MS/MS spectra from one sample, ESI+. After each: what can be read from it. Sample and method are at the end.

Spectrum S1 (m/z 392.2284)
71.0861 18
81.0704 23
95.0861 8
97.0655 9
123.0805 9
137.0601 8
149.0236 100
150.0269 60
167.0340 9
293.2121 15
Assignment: By mass alone: 149.0236 C8H5O3+, 123.0805 C8H11O+, 97.0655 C6H9O+, 95.0861 C7H11+, 81.0704 C6H9+, 71.0861 C5H11+. Possible markers: 149.0236 (phthalate). It comes off at 830 s.

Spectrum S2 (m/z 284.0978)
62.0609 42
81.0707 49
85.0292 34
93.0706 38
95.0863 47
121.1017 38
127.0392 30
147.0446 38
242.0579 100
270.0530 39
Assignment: By mass alone: 95.0863 C7H11+, 93.0706 C7H9+, 85.0292 C4H5O2+, 81.0707 C6H9+. It comes off at 803 s.

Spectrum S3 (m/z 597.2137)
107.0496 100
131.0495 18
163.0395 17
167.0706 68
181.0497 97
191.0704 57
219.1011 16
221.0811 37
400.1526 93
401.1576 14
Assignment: By mass alone: 107.0496 C7H7O+. It comes off at 807 s.

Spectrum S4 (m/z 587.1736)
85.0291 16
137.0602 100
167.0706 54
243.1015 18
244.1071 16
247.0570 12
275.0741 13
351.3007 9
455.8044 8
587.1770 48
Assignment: By mass alone: 85.0291 C4H5O2+. Candidate ion formulas, none certain: C25H35N2O10S2+ (score 0.12, explains 79%). It comes off at 815 s.

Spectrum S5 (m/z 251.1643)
81.0342 53 C5H5O+ loss of C10H18O2
81.0707 52 C6H9+ loss of C9H14O3
93.0705 54 C7H9+ loss of C8H14O3
95.0862 62 C7H11+ loss of C8H12O3
98.9849 100
104.1076 45
105.0707 40 C8H9+ loss of C7H14O3
107.0859 40 C8H11+ loss of C7H12O3
224.0930 38
251.1641 83 precursor
Assignment: Composition C15H23O3+; not identified further. Estimated probability 1.00. It comes off at 725 s.

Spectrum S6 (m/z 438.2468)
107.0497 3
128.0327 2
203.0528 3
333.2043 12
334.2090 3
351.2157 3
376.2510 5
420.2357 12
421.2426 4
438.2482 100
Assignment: Ion C21H37NNaO7+, likely [M+Na]+ of C21H37NO7; structure open. It comes off at 797 s.

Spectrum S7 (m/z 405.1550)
106.0421 25 C7H6O+•
121.0652 34 C8H9O+
149.0603 51 C9H9O2+
151.0392 26 C8H7O3+
167.0706 45 C9H11O3+
177.0548 31 C10H9O3+
179.0708 33 C10H11O3+
181.0863 23 C10H13O3+
191.0704 22 C11H11O3+
209.0812 100 C11H13O4+ loss of C10H12O4
Assignment: Ion C21H25O8+, likely [M+H]+ of C21H24O8; structure open. Estimated probability 0.79. It comes off at 737 s.
Possible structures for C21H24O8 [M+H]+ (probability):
- 0.13 Nitidanin, COc1cc(C2Oc3cc(C=CCO)cc(OC)c3OC2CO)cc(OC)c1O
- 0.87 none of these

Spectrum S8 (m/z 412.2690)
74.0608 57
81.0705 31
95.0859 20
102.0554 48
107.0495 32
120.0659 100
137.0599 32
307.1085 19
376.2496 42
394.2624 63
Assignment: Precursor loses 2 H2O to 376.2496. By mass alone: 120.0659 C4H10NO3+, 107.0495 C7H7O+, 102.0554 C4H8NO2+, 95.0859 C7H11+, 81.0705 C6H9+, 74.0608 C3H8NO+. It comes off at 737 s.

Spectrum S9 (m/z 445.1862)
98.0970 40
107.0496 65 C7H7O+
127.0392 31 C6H7O3+
131.0498 55 C9H7O+
137.0602 91 C8H9O2+
163.0755 32 C10H11O2+
217.0859 100 C13H13O3+
341.1403 52 C20H21O5+ loss of C4H8O3
353.1394 34 C21H21O5+ loss of C3H8O3
445.1870 55 precursor
Assignment: Ion formula probably C24H29O8+. Estimated probability 0.62. It comes off at 769 s.

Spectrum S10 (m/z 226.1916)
69.0706 23 C5H9+ loss of C7H15N3O
81.0705 23 C6H9+ loss of C6H15N3O
83.0862 26 C6H11+ loss of C6H13N3O
95.0861 32 C7H11+ loss of C5H13N3O
100.1126 100 C6H14N+ loss of C6H10N2O
128.1437 29 C8H18N+ loss of C4H6N2O
167.0703 24
181.1225 27
181.1702 64 C11H21N2+ loss of CH3NO
209.1673 25
Assignment: Ion formula probably C12H24N3O+. This spectrum alone may not be enough to confirm it. Estimated probability 0.80. It comes off at 747 s.

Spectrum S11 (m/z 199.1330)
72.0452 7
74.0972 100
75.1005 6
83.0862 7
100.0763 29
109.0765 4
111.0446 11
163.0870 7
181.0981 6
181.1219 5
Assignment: Ion C11H19O3+, likely [M+H]+ of C11H18O3; structure open. Much of the strong signal is not assigned to this ion. It comes off at 772 s.

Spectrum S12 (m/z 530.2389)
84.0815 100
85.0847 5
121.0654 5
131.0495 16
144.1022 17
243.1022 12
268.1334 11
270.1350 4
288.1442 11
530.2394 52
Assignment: By mass alone: 144.1022 C7H14NO2+, 121.0654 C8H9O+, 84.0815 C5H10N+. Possible markers: 84.0815 (lysine or pipecolate immonium). It comes off at 820 s.

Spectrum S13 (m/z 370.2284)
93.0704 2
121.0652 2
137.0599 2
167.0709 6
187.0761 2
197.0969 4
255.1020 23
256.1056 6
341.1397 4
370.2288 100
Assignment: By mass alone: 121.0652 C8H9O+, 93.0704 C7H9+. It comes off at 831 s.

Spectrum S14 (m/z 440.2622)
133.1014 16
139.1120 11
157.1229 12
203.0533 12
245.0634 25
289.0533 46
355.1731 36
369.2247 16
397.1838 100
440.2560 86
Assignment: By mass alone: 157.1229 C9H17O2+, 139.1120 C9H15O+, 133.1014 C10H13+. It comes off at 720 s.

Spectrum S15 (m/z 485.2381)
97.0290 6 C5H5O2+
107.0497 100 C7H7O+
108.0530 12
129.0316 12
140.0683 10
163.1120 6 C11H15O+
185.0423 10
219.1748 63 C15H23O+
220.1781 12
485.2347 49 precursor
Assignment: Ion formula probably C24H37O10+. This spectrum alone may not be enough to confirm it. Estimated probability 0.64. It comes off at 775 s.

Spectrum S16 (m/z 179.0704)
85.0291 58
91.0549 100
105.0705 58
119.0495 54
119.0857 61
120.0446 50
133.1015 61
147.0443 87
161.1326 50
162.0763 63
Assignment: Precursor loses CH4O to 147.0443, C2H4O2 to 119.0495, C2H2O3 to 105.0705. By mass alone: 120.0446 C7H6NO+, 119.0857 C9H11+, 105.0705 C8H9+, 91.0549 C7H7+, 85.0291 C4H5O2+. Possible markers: 91.0549 (benzyl or tropylium). It comes off at 818 s.

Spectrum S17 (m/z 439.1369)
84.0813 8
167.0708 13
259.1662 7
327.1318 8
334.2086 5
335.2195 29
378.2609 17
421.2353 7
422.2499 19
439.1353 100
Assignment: By mass alone: 84.0813 C5H10N+. Possible markers: 84.0813 (lysine or pipecolate immonium). It comes off at 829 s.

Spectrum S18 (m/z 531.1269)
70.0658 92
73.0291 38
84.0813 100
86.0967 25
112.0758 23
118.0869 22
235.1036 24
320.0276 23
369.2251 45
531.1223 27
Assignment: By mass alone: 118.0869 C5H12NO2+, 112.0758 C6H10NO+, 86.0967 C5H12N+, 84.0813 C5H10N+, 73.0291 C3H5O2+, 70.0658 C4H8N+. Possible markers: 86.0967 (leucine or isoleucine immonium), 84.0813 (lysine or pipecolate immonium), 70.0658 (proline immonium). It comes off at 791 s.

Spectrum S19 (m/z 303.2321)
81.0705 34 C6H9+
93.0705 98 C7H9+
105.0704 27 C8H9+ loss of C12H22O2
227.0700 27
229.0863 100
230.0899 40
257.0812 91
258.0849 42
285.0765 34
303.2323 50 precursor
Assignment: Composition C20H31O2+; not identified further. Estimated probability 1.00. It comes off at 784 s.

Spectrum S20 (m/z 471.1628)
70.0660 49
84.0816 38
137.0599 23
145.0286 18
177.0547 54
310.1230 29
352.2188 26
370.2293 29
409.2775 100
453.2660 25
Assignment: By mass alone: 84.0816 C5H10N+. Possible markers: 84.0816 (lysine or pipecolate immonium). It comes off at 736 s.

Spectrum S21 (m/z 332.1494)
87.0447 26 C4H7O2+
137.0600 58 C8H9O2+ loss of C10H13NO3
156.0809 19 C11H10N+ loss of C7H12O5
167.0706 63 C9H11O3+ loss of C9H11NO2
168.0812 24 C12H10N+ loss of C6H12O5
224.1072 32 C15H14NO+ loss of C3H8O4
242.1177 37 C15H16NO2+ loss of C3H6O3
254.1182 51 C16H16NO2+ loss of C2H6O3
272.1282 35
332.1517 100 precursor
Assignment: Ion C18H22NO5+, likely [M+H]+ of C18H21NO5; structure open. Estimated probability 0.84. It comes off at 720 s.

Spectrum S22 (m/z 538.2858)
93.0707 35 C7H9+
95.0862 48 C7H11+
105.0703 37 C8H9+
137.0599 99 C8H9O2+
167.0702 45 C9H11O3+
277.2170 55 C18H29O2+
303.0694 55
313.2351 33
331.2471 100
506.1985 36
Assignment: Ion formula probably C24H44NO12+. Another ion of the same compound would help confirm this. Estimated probability 0.77. It comes off at 812 s.

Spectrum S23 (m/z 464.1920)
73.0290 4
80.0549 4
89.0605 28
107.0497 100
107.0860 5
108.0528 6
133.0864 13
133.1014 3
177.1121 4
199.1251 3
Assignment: By mass alone: 133.0864 C6H13O3+, 107.0497 C7H7O+, 89.0605 C4H9O2+. Possible markers: 89.0605 (polyethylene glycol unit). It comes off at 805 s.

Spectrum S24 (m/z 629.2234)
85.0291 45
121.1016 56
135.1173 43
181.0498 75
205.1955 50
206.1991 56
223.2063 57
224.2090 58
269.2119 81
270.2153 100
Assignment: By mass alone: 135.1173 C10H15+, 121.1016 C9H13+, 85.0291 C4H5O2+. It comes off at 830 s.

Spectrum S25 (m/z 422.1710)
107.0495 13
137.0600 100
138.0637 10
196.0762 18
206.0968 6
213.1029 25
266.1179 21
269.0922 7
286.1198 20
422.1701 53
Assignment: Candidate ion formulas, none certain: C23H24N3O5+ (score 0.72, explains 78%). If right, neutral C23H23N3O5, [M+H]+. If C23H24N3O5+: assigned ions: 286.1198 C15H16N3O3+, 269.0922 C15H13N2O3+, 266.1179 C17H16NO2+, 213.1029 C13H13N2O+, 206.0968 C15H12N+, 196.0762 C13H10NO+, 137.0600 C8H9O2+, 107.0495 C7H7O+. It comes off at 793 s.

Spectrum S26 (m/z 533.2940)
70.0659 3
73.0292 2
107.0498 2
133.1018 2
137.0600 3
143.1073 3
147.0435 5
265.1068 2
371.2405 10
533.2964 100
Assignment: By mass alone: 143.1073 C8H15O2+, 133.1018 C10H13+, 107.0498 C7H7O+, 73.0292 C3H5O2+, 70.0659 C4H8N+. Possible markers: 70.0659 (proline immonium). It comes off at 804 s.

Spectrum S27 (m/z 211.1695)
72.0452 26
81.0706 28 C6H9+ loss of C7H14O2
95.0862 46 C7H11+ loss of C6H12O2
107.0861 24 C8H11+ loss of C5H12O2
109.1018 100 C8H13+ loss of C5H10O2
119.0860 24
133.1017 24 C10H13+ loss of C3H10O2
135.1172 69 C10H15+ loss of C3H8O2
175.1486 25 C13H19+ loss of 2 H2O
193.1592 23 C13H21O+ loss of H2O
Assignment: Ion C13H23O2+, likely [M+H]+ of C13H22O2; structure open. Estimated probability 0.81. It comes off at 796 s.

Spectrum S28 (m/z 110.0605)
55.0551 6 C4H7+ loss of C2HNO
65.0394 2 C5H5+ loss of CH3NO
67.0551 2 C5H7+ loss of HNCO
68.0503 3 C4H6N+ loss of C2H2O
69.0343 2 C4H5O+ loss of C2H3N
82.0658 6 C5H8N+ loss of CO
83.0498 11 C5H7O+ loss of HCN
83.0610 3
93.0705 2
110.0606 100 precursor
Assignment: Ion C6H8NO+, likely [M+H]+ of C6H7NO; structure open. Estimated probability 0.71. It comes off at 767 s.

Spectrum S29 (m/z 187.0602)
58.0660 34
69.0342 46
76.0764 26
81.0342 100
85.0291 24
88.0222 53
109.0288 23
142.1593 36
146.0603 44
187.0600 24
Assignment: Composition C8H11O5+; not identified further. It comes off at 725 s.

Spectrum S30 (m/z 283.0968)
81.0706 22 C6H9+
93.0705 27 C7H9+ loss of C10H6O4
95.0863 21
109.1016 22
121.0653 69 C8H9O+ loss of C9H6O3
133.1018 22
137.0602 34 C8H9O2+ loss of C9H6O2
151.0758 46 C9H11O2+ loss of C8H4O2
245.1177 100
253.0857 25
Assignment: Ion formula probably C17H15O4+. Estimated probability 0.84. It comes off at 774 s.

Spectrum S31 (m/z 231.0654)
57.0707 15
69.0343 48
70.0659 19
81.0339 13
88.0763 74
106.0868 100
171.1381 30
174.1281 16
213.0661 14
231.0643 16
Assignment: By mass alone: 106.0868 C4H12NO2+, 88.0763 C4H10NO+, 81.0339 C5H5O+, 69.0343 C4H5O+. It comes off at 811 s.

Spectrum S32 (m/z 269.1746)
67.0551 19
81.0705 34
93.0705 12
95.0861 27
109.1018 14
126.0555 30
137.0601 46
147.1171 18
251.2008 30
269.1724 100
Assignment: By mass alone: 147.1171 C11H15+, 109.1018 C8H13+, 95.0861 C7H11+, 93.0705 C7H9+, 81.0705 C6H9+. It comes off at 801 s.

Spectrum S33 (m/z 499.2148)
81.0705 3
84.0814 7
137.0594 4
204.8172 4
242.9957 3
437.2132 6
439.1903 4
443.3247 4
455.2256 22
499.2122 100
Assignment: Precursor loses CO2 to 455.2256. By mass alone: 84.0814 C5H10N+, 81.0705 C6H9+. Possible markers: 84.0814 (lysine or pipecolate immonium). It comes off at 807 s.

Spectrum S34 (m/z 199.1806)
72.0452 9 C3H6NO+ loss of C8H17N
74.0972 100 C4H12N+ loss of C7H11NO
100.0763 29 C5H10NO+ loss of C6H13N
111.0445 33
125.0601 8
135.1169 7 C10H15+ loss of CH8N2O
145.1014 7
163.1119 7
181.1225 14
199.1808 34 precursor
Assignment: Ion C11H23N2O+, likely [M+H]+ of C11H22N2O; structure open. Class: Organic carbonic acids and derivatives. Estimated probability 0.83. It comes off at 770 s.
Possible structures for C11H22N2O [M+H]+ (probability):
- 0.32 3-cyclohexyl-1,1-diethylurea, CCN(CC)C(=O)NC1CCCCC1
- 0.68 none of these

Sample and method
Species: Cyrtopodium glutiniferum
Acquired on: Q Exactive Plus
Preparation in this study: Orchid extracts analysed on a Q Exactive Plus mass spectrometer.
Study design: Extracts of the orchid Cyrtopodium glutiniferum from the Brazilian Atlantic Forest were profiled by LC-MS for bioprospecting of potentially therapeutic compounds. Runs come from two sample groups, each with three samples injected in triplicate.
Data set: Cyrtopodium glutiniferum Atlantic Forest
